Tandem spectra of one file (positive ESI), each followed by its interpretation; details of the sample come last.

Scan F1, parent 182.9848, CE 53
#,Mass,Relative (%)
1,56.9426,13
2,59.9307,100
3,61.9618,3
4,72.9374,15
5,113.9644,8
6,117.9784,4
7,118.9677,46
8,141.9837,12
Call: Likely inorganic or metal-containing ion. Confidence 0.80. It comes off at 1353 s.

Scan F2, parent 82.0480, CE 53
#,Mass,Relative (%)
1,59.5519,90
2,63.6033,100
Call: Composition C4H5N2+; not identified further. The selected precursor is its M+1 isotope peak. It comes off at 1350 s.

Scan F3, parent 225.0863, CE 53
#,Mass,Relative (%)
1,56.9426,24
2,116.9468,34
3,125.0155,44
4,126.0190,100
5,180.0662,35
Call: Ion formula probably C10H13N2O4+. Confidence 0.59. It comes off at 1350 s.
Fragment ions: 126.0190: C5H4NO3+ (C5H9NO lost); 180.0662: C9H10NO3+ (CH3NO lost)

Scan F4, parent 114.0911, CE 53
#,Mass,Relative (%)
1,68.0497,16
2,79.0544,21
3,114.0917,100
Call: Composition C6H12NO+; not identified further. A better scan would help confirm this. Confidence 0.98. The spectrum may be mixed. It comes off at 1350 s.
Fragment ions: 68.0497: C4H6N+ (C2H6O lost); 79.0544: C6H7+ (H2O + NH3 lost); 114.0917: precursor
Ranked candidates: Leucine, CC(C)CC(N)C(=O)O as [M+H-H2O]+, p=0.30; Caprolactam, OC1=NCCCCC1 as [M+H]+, p=0.04; 7-oxabicyclo[4.1.0]heptan-3-amine, NC1CCC2OC2C1 as [M+H]+, p=0.03; not listed, p=0.63

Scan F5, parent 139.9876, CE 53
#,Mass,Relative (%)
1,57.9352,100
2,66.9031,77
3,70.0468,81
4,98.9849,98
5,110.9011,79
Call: Likely inorganic or metal-containing ion. Confidence 0.65. It comes off at 1353 s.

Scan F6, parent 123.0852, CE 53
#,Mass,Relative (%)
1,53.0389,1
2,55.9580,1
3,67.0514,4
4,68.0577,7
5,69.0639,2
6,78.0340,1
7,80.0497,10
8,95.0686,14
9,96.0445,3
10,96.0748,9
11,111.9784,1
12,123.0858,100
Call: Mass differences fit HCN to 96.0748. It comes off at 1352 s.

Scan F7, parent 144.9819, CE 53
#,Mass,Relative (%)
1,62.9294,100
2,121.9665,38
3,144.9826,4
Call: Likely inorganic or metal-containing ion. A better scan would help confirm this. Confidence 0.78. It comes off at 1353 s.

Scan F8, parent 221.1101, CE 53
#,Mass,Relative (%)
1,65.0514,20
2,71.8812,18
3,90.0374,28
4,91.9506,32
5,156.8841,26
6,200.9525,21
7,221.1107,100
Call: Ion formula probably C12H17N2S+. It comes off at 1350 s.

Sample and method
Source: Rattus norvegicus
MS platform: Thermo Q Exactive Orbitrap
Run details: health: chronic social isolation (depression model); treatment: vehicle (saline); time: 3 weeks treatment; material: serum; group: Chronic social isolation; chromatography: HILIC; SeQuant ZIC-HILIC (150 x 2.1mm,5um)
Dataset: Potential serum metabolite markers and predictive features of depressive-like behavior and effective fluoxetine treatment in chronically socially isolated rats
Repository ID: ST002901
